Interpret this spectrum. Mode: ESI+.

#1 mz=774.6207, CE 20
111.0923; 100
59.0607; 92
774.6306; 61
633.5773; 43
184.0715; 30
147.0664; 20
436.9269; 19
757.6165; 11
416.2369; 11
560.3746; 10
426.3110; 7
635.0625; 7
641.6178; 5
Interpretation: Low-mass fragments fit 111.0923 C6H11N2+, 59.0607 C2H7N2+. Formula: undetermined. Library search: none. Retention time: 12.1 min.

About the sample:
Study organism: Mesocricetus auratus
Acquired on: Agilent 6545 QTOF
Sample: chromatography: Reversed phase; Agilent InfinityLab Poroshell 120 EC-C18 (100 x 3mm,2.7um); material: Brain
Data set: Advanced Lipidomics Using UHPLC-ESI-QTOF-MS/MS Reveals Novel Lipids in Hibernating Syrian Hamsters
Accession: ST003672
